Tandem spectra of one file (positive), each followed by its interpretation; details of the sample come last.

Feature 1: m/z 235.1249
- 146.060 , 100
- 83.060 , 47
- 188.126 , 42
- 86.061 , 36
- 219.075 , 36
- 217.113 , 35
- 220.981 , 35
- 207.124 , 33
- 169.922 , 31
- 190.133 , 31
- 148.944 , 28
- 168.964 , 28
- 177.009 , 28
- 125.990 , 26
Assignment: Precursor loses H2O to 217.113. Small ions: 83.060 C4H7N2+. Formula: undetermined. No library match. Eluted at 43 s.

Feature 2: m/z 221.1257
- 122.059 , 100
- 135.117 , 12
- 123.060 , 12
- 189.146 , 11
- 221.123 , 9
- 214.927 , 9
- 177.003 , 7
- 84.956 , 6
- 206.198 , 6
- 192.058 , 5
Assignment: The ion is C10H18N2NaO2+. This scan alone may not settle the call. Eluted at 67 s.

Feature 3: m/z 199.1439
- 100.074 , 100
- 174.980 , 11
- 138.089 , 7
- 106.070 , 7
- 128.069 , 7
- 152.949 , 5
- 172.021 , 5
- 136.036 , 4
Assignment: Tentative composition C10H19N2O2+. Some main peaks are unassigned, so the spectrum may be mixed. Eluted at 76 s.

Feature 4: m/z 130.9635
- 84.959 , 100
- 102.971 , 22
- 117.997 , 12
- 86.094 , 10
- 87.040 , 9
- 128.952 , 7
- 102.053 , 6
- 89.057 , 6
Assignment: Likely inorganic or metal-containing ion. Eluted at 99 s.

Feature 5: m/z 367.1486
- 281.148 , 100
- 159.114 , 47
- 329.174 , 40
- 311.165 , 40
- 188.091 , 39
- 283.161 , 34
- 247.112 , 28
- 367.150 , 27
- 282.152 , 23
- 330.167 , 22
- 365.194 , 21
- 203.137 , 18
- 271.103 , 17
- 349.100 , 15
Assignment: Tentative composition C17H23N2O7+. This scan alone may not settle the call. Eluted at 136 s.

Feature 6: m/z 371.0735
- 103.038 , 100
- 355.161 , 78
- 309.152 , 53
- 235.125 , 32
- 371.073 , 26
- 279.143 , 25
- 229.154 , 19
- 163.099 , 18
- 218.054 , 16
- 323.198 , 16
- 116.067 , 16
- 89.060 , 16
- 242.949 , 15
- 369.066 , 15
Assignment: Small ions: 103.038 C4H7O3+, 89.060 C4H9O2+. Formula: undetermined. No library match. Eluted at 165 s.

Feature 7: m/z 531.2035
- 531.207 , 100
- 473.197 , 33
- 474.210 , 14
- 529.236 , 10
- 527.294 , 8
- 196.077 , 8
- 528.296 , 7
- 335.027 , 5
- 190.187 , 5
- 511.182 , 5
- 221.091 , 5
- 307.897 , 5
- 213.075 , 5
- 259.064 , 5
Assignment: Formula: undetermined. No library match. Eluted at 181 s.

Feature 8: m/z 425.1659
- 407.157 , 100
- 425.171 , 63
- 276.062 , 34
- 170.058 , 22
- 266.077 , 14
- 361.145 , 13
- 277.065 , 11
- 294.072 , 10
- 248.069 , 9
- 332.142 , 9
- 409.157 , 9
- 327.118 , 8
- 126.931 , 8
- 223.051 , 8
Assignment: Precursor loses H2O to 407.157. Tentative formulas, best first: C18H25N4O8+ (score 0.30, explains 75%). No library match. Eluted at 188 s.

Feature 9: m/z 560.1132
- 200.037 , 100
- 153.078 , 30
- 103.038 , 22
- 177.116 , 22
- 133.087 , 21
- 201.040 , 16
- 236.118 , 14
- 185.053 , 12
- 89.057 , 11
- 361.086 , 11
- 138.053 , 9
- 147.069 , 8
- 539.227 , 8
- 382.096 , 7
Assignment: Tentative composition C22H24F2N3O10S+. This scan alone may not settle the call. Eluted at 188 s.
Fragment ions: 185.053 C8H10FN2S+
Candidates for C22H23F2N3O10S [M+H]+, with the chance of each: COc1ccnc(CS(=O)c2nc3ccc(OC(F)F)cc3n2C2OC(C(=O)O)C(O)C(O)C2O)c1OC (in silico): 0.11; none of these: 0.89

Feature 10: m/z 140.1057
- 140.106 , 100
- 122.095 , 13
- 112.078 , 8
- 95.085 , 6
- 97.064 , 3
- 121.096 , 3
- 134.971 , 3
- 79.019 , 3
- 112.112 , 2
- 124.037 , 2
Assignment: Precursor loses H2O to 122.095, CH3NO to 95.085. Small ions: 112.112 C7H14N+, 95.085 C7H11+. Formula: undetermined. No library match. Eluted at 191 s.

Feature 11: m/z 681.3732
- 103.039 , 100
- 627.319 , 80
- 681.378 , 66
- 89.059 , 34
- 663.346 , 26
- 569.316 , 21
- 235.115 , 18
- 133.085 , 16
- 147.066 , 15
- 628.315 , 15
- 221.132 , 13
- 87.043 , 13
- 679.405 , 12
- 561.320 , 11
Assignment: Small ions: 103.039 C4H7O3+, 89.059 C4H9O2+, 87.043 C4H7O2+. Formula: undetermined. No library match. Eluted at 198 s.

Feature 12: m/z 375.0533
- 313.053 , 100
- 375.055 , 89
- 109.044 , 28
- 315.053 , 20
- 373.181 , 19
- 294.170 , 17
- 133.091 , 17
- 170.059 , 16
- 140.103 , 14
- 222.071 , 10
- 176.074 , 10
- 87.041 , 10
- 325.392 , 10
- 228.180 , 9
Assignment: Tentative composition C18H13ClFN2O4+. Eluted at 209 s.
Fragment ions: 109.044 C7H6F+; 176.074 C10H9FN2+•; 222.071 C15H9FN+; 313.053 C17H11ClFN2O+; 375.055 C18H13ClFN2O4+ (precursor)
Candidates for C18H12ClFN2O4 [M+H]+, with the chance of each: O=C(c1ccccc1F)c1cc(Cl)ccc1-n1c(C(=O)O)cnc1CO (in silico): 0.11; none of these: 0.89

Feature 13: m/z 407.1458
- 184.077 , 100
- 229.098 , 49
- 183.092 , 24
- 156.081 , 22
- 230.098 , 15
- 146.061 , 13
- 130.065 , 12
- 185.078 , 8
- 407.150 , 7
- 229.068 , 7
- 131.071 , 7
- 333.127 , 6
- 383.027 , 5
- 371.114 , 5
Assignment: Small ions: 156.081 C11H10N+, 131.071 C6H11O3+, 130.065 C9H8N+. Formula: undetermined. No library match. Eluted at 214 s.

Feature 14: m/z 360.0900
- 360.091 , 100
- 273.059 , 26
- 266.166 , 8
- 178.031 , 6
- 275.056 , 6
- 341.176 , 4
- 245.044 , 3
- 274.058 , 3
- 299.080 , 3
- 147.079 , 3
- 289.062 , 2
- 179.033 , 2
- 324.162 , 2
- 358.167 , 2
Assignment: Tentative composition C18H16ClFN3O2+. Another ion of the same compound would help confirm this. Eluted at 221 s.
Fragment ions: 273.059 C15H11ClFN2+; 275.056 C14H12ClN2O2+; 360.091 C18H16ClFN3O2+ (precursor)

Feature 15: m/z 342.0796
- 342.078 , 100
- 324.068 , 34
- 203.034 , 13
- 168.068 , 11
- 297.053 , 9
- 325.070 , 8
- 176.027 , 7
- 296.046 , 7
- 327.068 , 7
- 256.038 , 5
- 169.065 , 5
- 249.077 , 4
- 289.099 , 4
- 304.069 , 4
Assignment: Likely alpha-Hydroxymidazolam, OCc1ncc2n1-c1ccc(Cl)cc1C(c1ccccc1F)=NC2 (C18H13ClFN3O, [M+H]+). Eluted at 226 s.
Fragment ions: 169.065 C12H9O+; 256.038 C14H9ClN2O+•; 289.099 C18H12FN3+•; 324.068 C18H12ClFN3+; 342.078 C18H14ClFN3O+ (precursor)
Candidates for C18H13ClFN3O [M+H]+, with the chance of each: alpha-Hydroxymidazolam, OCc1ncc2n1-c1ccc(Cl)cc1C(c1ccccc1F)=NC2: 0.79; 4-hydroxymidazolam, Cc1ncc2n1-c1ccc(Cl)cc1C(c1ccccc1F)=NC2O: 0.10; none of these: 0.11

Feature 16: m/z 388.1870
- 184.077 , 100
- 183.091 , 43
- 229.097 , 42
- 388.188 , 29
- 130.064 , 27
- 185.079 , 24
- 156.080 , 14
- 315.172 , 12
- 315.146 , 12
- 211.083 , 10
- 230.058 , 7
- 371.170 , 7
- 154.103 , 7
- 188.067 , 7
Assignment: Small ions: 156.080 C11H10N+. Formula: undetermined. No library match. Eluted at 232 s.

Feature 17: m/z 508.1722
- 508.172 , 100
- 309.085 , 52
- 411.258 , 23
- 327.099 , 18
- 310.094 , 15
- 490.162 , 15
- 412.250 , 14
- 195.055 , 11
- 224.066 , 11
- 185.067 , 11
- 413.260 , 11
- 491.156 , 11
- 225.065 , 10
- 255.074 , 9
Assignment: Tentative composition C26H26N3O8+. This scan alone may not settle the call. Eluted at 236 s.
Fragment ions: 195.055 C12H7N2O+; 224.066 C9H10N3O4+; 225.065 C13H9N2O2+; 255.074 C14H11N2O3+; 309.085 C17H13N2O4+; 310.094 C17H14N2O4+•; 327.099 C17H15N2O5+; 490.162 C26H24N3O7+; 508.172 C26H26N3O8+ (precursor)

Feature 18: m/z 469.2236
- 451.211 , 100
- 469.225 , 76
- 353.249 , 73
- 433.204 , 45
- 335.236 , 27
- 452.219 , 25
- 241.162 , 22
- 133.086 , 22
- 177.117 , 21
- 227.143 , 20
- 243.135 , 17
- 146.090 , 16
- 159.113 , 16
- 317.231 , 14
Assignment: Precursor loses H2O to 451.211. Formula: undetermined. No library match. Eluted at 237 s.

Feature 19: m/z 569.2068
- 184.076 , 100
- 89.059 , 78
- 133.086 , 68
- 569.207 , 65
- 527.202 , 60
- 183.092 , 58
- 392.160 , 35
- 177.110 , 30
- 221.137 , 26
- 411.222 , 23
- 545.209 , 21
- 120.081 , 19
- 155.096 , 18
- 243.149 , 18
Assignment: Small ions: 133.086 C6H13O3+, 120.081 C8H10N+, 89.059 C4H9O2+. Formula: undetermined. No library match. Eluted at 244 s.

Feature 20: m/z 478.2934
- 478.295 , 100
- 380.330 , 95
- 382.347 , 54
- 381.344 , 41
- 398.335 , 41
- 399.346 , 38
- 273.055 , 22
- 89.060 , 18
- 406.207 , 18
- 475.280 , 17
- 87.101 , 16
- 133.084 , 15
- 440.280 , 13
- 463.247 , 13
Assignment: Precursor loses SO3 to 398.335. Small ions: 89.060 C4H9O2+. Formula: undetermined. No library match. Eluted at 249 s.

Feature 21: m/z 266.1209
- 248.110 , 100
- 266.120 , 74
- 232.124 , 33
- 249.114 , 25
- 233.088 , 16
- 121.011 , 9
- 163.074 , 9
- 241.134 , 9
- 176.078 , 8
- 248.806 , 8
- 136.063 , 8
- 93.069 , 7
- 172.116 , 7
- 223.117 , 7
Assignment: C14H20NO2S+; most likely C14H19NO2S as [M+H]+. No structure assigned. This scan alone may not settle the call. Eluted at 270 s.
Fragment ions: 93.069 C7H9+; 121.011 C7H5S+; 248.110 C14H18NOS+; 266.120 C14H20NO2S+ (precursor)

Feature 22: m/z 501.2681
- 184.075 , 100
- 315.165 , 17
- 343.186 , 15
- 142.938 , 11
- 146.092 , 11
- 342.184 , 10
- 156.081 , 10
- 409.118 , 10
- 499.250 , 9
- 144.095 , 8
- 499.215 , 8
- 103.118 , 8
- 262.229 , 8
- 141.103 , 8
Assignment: Small ions: 156.081 C11H10N+, 141.103 C7H13N2O+. Formula: undetermined. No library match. Eluted at 286 s.

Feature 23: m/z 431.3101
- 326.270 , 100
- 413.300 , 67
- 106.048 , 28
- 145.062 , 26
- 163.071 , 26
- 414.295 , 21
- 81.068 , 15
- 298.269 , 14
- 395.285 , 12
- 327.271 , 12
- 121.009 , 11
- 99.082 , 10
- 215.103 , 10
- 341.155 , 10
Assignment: Tentative composition C22H43N2O6+. Eluted at 361 s.
Fragment ions: 163.071 C5H11N2O4+; 215.103 C9H15N2O4+; 326.270 C19H36NO3+; 413.300 C22H41N2O5+

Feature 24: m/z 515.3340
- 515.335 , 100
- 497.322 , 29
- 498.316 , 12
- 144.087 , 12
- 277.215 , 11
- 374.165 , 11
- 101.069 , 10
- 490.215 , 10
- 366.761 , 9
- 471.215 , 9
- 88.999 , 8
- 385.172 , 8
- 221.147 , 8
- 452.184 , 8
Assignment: Tentative composition C29H48NaO6+. Eluted at 362 s.

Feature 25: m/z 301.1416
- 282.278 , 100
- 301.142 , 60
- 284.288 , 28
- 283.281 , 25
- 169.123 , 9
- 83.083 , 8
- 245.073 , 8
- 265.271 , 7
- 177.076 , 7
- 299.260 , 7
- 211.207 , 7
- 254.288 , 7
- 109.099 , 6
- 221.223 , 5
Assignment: Tentative composition C16H22NaO4+. This scan alone may not settle the call. Some main peaks are unassigned, so the spectrum may be mixed. Eluted at 381 s.

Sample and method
Organism: Homo sapiens
Acquired on: maXis impact HD
Preparation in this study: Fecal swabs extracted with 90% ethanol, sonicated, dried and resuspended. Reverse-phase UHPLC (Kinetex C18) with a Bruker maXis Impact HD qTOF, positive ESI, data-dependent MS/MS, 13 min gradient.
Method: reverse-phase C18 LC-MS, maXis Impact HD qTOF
Extract: 90% ethanol-water
Material: stool (fecal swab)
Project: American Gut Phase 1 - Metabolomics
Repository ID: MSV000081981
